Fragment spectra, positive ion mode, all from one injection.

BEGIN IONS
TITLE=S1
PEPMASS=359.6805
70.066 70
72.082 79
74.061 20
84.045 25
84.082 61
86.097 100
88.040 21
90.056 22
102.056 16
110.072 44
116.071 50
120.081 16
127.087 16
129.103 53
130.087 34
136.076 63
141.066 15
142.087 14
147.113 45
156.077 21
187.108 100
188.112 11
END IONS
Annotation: Fragments with one fitting formula: 156.077 C6H10N3O2+, 147.113 C6H15N2O2+, 141.066 C6H9N2O2+, 120.081 C8H10N+, 116.071 C5H10NO2+, 110.072 C5H8N3+, 102.056 C4H8NO2+, 90.056 C3H8NO2+, 88.040 C3H6NO2+, 86.097 C5H12N+, 84.082 C5H10N+, 84.045 C4H6NO+, 74.061 C3H8NO+, 72.082 C4H10N+, 70.066 C4H8N+. Retention 443 s.

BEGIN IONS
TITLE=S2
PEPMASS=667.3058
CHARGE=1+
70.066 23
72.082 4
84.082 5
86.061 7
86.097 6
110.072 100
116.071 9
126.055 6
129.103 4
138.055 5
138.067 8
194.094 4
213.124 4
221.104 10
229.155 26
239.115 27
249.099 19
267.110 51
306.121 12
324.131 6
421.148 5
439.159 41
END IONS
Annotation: Fragments with one fitting formula: 138.067 C6H8N3O+, 116.071 C5H10NO2+, 110.072 C5H8N3+, 86.097 C5H12N+, 86.061 C4H8NO+, 84.082 C5H10N+, 70.066 C4H8N+. Retention 443 s.

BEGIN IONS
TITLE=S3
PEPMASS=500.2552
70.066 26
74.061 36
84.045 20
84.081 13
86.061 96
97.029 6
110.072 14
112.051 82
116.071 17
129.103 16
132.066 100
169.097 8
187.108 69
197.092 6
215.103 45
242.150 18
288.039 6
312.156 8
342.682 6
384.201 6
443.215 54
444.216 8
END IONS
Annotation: Fragments with one fitting formula: 132.066 C5H10NO3+, 129.103 C6H13N2O+, 116.071 C5H10NO2+, 112.051 C4H6N3O+, 97.029 C5H5O2+, 86.061 C4H8NO+, 84.081 C5H10N+, 84.045 C4H6NO+, 74.061 C3H8NO+, 70.066 C4H8N+. Formula candidates: C30H34N3O4+ (score 0.25, explains 85%). Retention 395 s.

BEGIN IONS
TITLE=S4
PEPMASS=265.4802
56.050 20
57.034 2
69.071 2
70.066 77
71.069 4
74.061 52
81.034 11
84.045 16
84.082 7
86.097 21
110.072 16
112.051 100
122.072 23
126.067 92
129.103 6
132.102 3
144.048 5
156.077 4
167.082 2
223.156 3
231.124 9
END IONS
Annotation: Fragments with one fitting formula: 56.050 C3H6N+. Retention 407 s.

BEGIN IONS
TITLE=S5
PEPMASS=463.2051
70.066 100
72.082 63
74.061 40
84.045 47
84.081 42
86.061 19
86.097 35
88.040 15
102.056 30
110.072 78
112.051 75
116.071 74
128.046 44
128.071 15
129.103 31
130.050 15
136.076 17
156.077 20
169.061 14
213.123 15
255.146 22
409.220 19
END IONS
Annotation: Fragments with one fitting formula: 169.061 C7H9N2O3+, 156.077 C6H10N3O2+, 130.050 C5H8NO3+, 116.071 C5H10NO2+, 112.051 C4H6N3O+, 110.072 C5H8N3+, 102.056 C4H8NO2+, 88.040 C3H6NO2+, 86.097 C5H12N+, 86.061 C4H8NO+, 84.081 C5H10N+, 84.045 C4H6NO+, 74.061 C3H8NO+, 72.082 C4H10N+, 70.066 C4H8N+. Formula candidates: C18H31N4O10+ (score 0.11, explains 96%). Retention 423 s.

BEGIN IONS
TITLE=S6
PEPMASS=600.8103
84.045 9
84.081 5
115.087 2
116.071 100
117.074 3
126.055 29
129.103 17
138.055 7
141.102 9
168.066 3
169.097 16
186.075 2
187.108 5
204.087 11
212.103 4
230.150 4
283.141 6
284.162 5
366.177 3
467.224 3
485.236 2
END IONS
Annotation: Fragments with one fitting formula: 116.071 C5H10NO2+, 84.045 C4H6NO+. Retention 424 s.

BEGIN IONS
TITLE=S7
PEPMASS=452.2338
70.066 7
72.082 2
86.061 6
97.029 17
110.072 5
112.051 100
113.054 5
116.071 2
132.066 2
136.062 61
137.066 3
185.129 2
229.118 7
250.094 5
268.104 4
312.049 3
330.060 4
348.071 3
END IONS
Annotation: Fragments with one fitting formula: 112.051 C4H6N3O+, 97.029 C5H5O2+, 86.061 C4H8NO+, 70.066 C4H8N+. Retention 429 s.

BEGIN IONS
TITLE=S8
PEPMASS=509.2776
72.082 7 C4H10N+
84.045 5 C4H6NO+
84.081 8 C5H10N+
86.061 4 C4H8NO+
86.097 5 C5H12N+
102.055 3 C4H8NO2+
110.072 17 C5H8N3+
112.112 15 C7H14N+
116.071 9 C5H10NO2+
126.055 3 C6H8NO2+
129.103 4 C6H13N2O+
129.139 41 C7H17N2+
130.050 3 C5H8NO3+
138.055 3 C7H8NO2+
245.113 5 C10H17N2O5+
358.161 4
364.118 16
381.144 2
435.192 23 C25H27N2O5+
452.219 3 C25H30N3O5+
492.250 18 C28H34N3O5+
509.277 100 C28H37N4O5+ precursor
END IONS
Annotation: Ion C28H37N4O5+, likely [M+H]+ of C28H36N4O5; structure open. This scan alone may not settle the call. (p = 0.87). Retention 425 s.

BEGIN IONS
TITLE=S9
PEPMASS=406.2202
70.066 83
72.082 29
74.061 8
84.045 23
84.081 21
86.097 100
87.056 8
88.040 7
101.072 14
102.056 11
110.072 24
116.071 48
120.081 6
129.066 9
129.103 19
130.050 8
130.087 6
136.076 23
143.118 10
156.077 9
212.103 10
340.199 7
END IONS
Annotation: Fragments with one fitting formula: 156.077 C6H10N3O2+, 130.050 C5H8NO3+, 129.066 C5H9N2O2+, 120.081 C8H10N+, 116.071 C5H10NO2+, 110.072 C5H8N3+, 102.056 C4H8NO2+, 101.072 C4H9N2O+, 88.040 C3H6NO2+, 87.056 C3H7N2O+, 86.097 C5H12N+, 84.081 C5H10N+, 84.045 C4H6NO+, 74.061 C3H8NO+, 72.082 C4H10N+, 70.066 C4H8N+. Retention 443 s.

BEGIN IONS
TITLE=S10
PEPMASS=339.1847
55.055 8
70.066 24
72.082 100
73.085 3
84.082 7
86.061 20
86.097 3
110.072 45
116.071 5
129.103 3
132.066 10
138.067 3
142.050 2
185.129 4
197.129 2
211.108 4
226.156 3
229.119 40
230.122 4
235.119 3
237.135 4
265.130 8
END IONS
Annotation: Fragments with one fitting formula: 132.066 C5H10NO3+, 116.071 C5H10NO2+, 110.072 C5H8N3+, 86.061 C4H8NO+, 84.082 C5H10N+, 72.082 C4H10N+, 70.066 C4H8N+, 55.055 C4H7+. Retention 410 s.

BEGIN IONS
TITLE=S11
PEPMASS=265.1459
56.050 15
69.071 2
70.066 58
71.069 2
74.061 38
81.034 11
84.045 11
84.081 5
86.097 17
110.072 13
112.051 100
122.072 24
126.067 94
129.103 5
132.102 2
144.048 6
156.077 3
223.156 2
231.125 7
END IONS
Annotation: Fragments with one fitting formula: 86.097 C5H12N+, 84.081 C5H10N+, 81.034 C5H5O+, 70.066 C4H8N+, 56.050 C3H6N+. Retention 406 s.

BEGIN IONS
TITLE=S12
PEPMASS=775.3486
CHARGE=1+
84.045 6 C4H6NO+
84.082 81 C5H10N+
101.071 6 C4H9N2O+
126.055 7 C6H8NO2+
130.050 30 C5H8NO3+
138.055 30 C7H8NO2+
141.103 56 C7H13N2O+
147.077 10 C5H11N2O3+
187.072 34 C7H11N2O4+
204.100 9 C7H14N3O4+
204.135 8 C8H18N3O3+
230.114 6 C9H16N3O4+
258.109 45 C10H16N3O5+
275.172 44 C11H23N4O4+
298.104 8 C12H16N3O6+
315.131 29 C12H19N4O6+
341.182 9
372.189 100
408.188 7
426.199 17
483.222 14
501.232 26
END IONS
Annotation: Best ion formula, uncertain: C40H51N6O8S+. (p = 0.59). Retention 439 s.

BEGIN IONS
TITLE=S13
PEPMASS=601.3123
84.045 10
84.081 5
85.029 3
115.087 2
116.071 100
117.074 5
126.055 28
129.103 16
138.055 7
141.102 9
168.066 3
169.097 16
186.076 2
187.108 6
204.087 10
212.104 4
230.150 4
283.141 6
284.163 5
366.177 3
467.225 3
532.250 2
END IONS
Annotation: Fragments with one fitting formula: 116.071 C5H10NO2+, 84.081 C5H10N+, 84.045 C4H6NO+. Formula candidates: C32H45N2O9+ (score 0.13, explains 89%). Retention 424 s.

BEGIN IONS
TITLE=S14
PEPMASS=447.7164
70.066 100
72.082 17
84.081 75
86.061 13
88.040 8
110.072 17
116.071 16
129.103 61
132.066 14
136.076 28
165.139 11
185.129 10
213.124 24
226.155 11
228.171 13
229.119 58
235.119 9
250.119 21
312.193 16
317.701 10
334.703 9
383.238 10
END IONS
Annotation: Fragments with one fitting formula: 165.139 C10H17N2+, 132.066 C5H10NO3+, 116.071 C5H10NO2+, 110.072 C5H8N3+, 88.040 C3H6NO2+, 86.061 C4H8NO+, 84.081 C5H10N+, 72.082 C4H10N+, 70.066 C4H8N+. Retention 398 s.

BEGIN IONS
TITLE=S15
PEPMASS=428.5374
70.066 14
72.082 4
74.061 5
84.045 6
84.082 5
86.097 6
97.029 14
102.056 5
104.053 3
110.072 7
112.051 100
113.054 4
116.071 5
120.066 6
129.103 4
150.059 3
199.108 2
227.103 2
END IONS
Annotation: Fragments with one fitting formula: 120.066 C4H10NO3+, 116.071 C5H10NO2+, 112.051 C4H6N3O+, 102.056 C4H8NO2+, 97.029 C5H5O2+, 86.097 C5H12N+, 84.045 C4H6NO+, 74.061 C3H8NO+, 70.066 C4H8N+. Retention 428 s.

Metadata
Organism or sample type: Mus musculus
Instrument: Q-Exactive
Study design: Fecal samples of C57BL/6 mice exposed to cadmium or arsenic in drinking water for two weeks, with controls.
Time: 2 weeks exposure
Method: nanoLC Q-Exactive positive DDA
Strain: C57BL/6
Material: feces
Medium: drinking water
Project: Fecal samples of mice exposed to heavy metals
